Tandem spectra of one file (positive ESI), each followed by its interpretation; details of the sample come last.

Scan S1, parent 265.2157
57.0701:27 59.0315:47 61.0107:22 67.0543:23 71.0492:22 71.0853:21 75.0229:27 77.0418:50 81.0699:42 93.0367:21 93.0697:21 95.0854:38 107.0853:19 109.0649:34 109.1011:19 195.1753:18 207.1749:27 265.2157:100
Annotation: Composition C17H29O2+; not identified further.
Peak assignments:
57.0701: C4H9+
67.0543: C5H7+ loss of C12H22O2
71.0492: C4H7O+ loss of C13H22O
71.0853: C5H11+ loss of C12H18O2
81.0699: C6H9+ loss of C11H20O2
93.0697: C7H9+ loss of C10H20O2
95.0854: C7H11+ loss of C10H18O2
107.0853: C8H11+ loss of C9H18O2
109.0649: C7H9O+ loss of C10H20O
109.1011: C8H13+ loss of C9H16O2
195.1753: C13H23O+ loss of C4H6O
207.1749: C14H23O+ loss of C3H6O
265.2157: C17H29O2+ (precursor)

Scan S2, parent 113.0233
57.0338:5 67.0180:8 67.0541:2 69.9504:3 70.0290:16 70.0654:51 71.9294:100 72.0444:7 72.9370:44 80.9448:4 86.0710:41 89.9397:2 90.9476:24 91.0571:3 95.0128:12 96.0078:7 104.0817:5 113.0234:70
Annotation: Mass differences fit H2O to 95.0128. By mass alone: 95.0128 C5H3O2+, 67.0180 C4H3O+.

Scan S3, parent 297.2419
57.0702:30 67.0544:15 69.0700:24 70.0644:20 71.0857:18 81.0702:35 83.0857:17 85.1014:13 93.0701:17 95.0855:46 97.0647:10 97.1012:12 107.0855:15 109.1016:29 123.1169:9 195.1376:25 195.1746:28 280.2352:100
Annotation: By mass alone: 123.1169 C9H15+, 109.1016 C8H13+, 107.0855 C8H11+, 97.1012 C7H13+, 97.0647 C6H9O+, 95.0855 C7H11+, 93.0701 C7H9+, 85.1014 C6H13+, 83.0857 C6H11+, 81.0702 C6H9+, 71.0857 C5H11+, 69.0700 C5H9+, 67.0544 C5H7+, 57.0702 C4H9+.

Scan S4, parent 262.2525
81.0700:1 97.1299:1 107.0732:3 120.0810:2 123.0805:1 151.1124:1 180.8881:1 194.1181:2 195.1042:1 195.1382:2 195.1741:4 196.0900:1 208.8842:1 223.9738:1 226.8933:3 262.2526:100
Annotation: By mass alone: 120.0810 C8H10N+, 81.0700 C6H9+. Commonly read as 120.0810 (phenylalanine immonium), though other structures fit.

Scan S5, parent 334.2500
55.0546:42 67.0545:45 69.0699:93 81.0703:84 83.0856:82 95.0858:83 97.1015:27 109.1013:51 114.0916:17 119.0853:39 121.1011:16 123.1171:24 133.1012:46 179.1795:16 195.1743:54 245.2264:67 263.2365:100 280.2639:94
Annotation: By mass alone: 133.1012 C10H13+, 123.1171 C9H15+, 121.1011 C9H13+, 119.0853 C9H11+, 114.0916 C6H12NO+, 109.1013 C8H13+, 97.1015 C7H13+, 95.0858 C7H11+, 83.0856 C6H11+, 81.0703 C6H9+, 69.0699 C5H9+, 67.0545 C5H7+, 55.0546 C4H7+.

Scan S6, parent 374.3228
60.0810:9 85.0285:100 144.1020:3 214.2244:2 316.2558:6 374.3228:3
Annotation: By mass alone: 85.0285 C4H5O2+, 60.0810 C3H10N+. Commonly read as 85.0285 (the acylcarnitine marker), though other structures fit.

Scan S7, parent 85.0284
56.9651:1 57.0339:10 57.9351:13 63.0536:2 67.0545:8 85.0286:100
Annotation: Likely formula C4H4O2 ([M+H]+, ion C4H5O2+).

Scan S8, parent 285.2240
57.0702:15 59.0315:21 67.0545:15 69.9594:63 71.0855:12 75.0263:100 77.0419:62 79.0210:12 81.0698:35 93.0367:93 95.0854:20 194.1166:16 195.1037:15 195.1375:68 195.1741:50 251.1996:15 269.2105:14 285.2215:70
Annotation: By mass alone: 95.0854 C7H11+, 81.0698 C6H9+, 71.0855 C5H11+, 67.0545 C5H7+, 57.0702 C4H9+.

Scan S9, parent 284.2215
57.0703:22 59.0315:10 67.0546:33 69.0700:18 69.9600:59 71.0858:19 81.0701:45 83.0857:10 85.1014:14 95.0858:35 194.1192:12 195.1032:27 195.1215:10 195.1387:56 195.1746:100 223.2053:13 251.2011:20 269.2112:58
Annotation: Tentative composition C16H30NO3+.
Peak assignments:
57.0703: C4H9+
67.0546: C5H7+
69.0700: C5H9+
71.0858: C5H11+
81.0701: C6H9+
83.0857: C6H11+
85.1014: C6H13+ loss of C10H17NO3
95.0858: C7H11+ loss of C9H19NO3
195.1387: C12H19O2+ loss of C4H11NO
195.1746: C13H23O+ loss of C3H7NO2
223.2053: C15H27O+ loss of CH3NO2

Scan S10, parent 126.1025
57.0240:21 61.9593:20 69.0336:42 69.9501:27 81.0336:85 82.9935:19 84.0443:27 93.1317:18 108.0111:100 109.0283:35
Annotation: Tentative composition C6H12N3+.

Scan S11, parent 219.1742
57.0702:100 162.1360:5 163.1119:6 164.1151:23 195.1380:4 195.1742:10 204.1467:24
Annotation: Tentative composition C15H23O+. This spectrum alone may not be enough to confirm it.
Possible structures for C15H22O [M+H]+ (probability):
3,5-Di-tert-butylbenzaldehyde, CC(C)(C)c1cc(C=O)cc(C(C)(C)C)c1 30%
not listed 70%
Peak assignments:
57.0702: C4H9+ loss of C11H14O
163.1119: C11H15O+ loss of C4H8

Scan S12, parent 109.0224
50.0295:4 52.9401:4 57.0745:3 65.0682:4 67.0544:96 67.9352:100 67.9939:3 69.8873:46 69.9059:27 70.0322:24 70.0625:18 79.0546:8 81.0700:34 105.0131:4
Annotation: Unassigned.

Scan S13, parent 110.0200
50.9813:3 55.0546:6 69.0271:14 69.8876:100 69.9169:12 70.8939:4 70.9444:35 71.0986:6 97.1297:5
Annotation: Reads as inorganic or metal-containing ion.

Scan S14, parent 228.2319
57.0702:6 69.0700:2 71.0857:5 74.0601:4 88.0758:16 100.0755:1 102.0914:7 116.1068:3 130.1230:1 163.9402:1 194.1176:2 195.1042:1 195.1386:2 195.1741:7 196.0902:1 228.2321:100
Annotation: [M+H]+ of C14H29NO; probably Tetradecanamide, CCCCCCCCCCCCCC(N)=O or a near isomer.
Possible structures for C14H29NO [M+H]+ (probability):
Tetradecanamide, CCCCCCCCCCCCCC(N)=O 89%
not listed 11%
Peak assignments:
57.0702: C4H9+ loss of C10H21NO
69.0700: C5H9+ loss of C9H21NO
71.0857: C5H11+ loss of C9H19NO
74.0601: C3H8NO+ loss of C11H22
88.0758: C4H10NO+ loss of C10H20
100.0755: C5H10NO+ loss of C9H20
102.0914: C5H12NO+ loss of C9H18
116.1068: C6H14NO+ loss of C8H16
130.1230: C7H16NO+ loss of C7H14
228.2321: C14H30NO+ (precursor)

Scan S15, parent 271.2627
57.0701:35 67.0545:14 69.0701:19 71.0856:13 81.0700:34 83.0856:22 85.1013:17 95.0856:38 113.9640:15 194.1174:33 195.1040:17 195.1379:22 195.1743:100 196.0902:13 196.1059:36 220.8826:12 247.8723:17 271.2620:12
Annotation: Likely formula C17H34O2 ([M+H]+, ion C17H35O2+).

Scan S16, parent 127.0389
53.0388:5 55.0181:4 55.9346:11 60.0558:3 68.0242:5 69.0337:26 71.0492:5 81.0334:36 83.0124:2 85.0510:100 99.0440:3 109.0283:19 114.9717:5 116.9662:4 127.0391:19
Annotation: Composition C6H7O3+; not identified further. Much of the strong signal is not assigned to this ion.

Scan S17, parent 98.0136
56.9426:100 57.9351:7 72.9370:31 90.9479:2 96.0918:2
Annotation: Reads as inorganic or metal-containing ion.

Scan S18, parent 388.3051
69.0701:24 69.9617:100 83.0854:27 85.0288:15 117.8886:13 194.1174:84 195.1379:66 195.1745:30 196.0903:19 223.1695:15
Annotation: By mass alone: 85.0288 C4H5O2+, 83.0854 C6H11+, 69.0701 C5H9+.

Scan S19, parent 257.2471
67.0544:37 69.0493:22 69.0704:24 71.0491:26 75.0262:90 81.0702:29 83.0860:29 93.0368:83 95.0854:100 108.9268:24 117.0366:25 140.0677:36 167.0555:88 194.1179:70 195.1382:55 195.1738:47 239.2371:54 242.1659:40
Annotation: Composition C16H33O2+; not identified further.

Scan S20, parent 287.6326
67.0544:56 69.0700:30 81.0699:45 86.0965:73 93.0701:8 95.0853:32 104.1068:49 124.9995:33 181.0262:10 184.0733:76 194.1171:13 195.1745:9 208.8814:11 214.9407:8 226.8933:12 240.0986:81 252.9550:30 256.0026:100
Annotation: By mass alone: 86.0965 C5H12N+, 81.0699 C6H9+, 69.0700 C5H9+, 67.0544 C5H7+.

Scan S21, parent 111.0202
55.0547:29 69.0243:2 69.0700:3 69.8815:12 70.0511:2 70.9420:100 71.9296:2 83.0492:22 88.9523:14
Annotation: Reads as inorganic or metal-containing ion.

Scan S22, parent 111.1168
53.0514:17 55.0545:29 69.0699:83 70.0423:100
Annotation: Composition C8H15+; not identified further. Much of the strong signal is not assigned to this ion.

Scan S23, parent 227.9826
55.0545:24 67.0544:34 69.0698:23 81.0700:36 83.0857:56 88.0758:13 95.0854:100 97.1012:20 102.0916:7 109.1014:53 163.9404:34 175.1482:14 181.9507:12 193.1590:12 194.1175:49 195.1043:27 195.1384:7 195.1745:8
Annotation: Unassigned.

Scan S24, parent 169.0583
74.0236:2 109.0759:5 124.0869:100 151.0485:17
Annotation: Composition C5H10N2NaO3+; not identified further. Much of the strong signal is not assigned to this ion.

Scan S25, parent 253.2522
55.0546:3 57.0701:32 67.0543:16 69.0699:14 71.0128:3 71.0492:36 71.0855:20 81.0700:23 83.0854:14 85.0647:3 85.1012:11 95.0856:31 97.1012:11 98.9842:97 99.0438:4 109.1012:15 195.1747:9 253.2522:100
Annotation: Composition C17H33O+; not identified further.
Peak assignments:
57.0701: C4H9+ loss of C13H24O
67.0543: C5H7+ loss of C12H26O
69.0699: C5H9+ loss of C12H24O
71.0492: C4H7O+ loss of C13H26
71.0855: C5H11+ loss of C12H22O
81.0700: C6H9+ loss of C11H24O
83.0854: C6H11+ loss of C11H22O
85.1012: C6H13+ loss of C11H20O
95.0856: C7H11+ loss of C10H22O
97.1012: C7H13+ loss of C10H20O
109.1012: C8H13+ loss of C9H20O
195.1747: C13H23O+ loss of C4H10
253.2522: C17H33O+ (precursor)
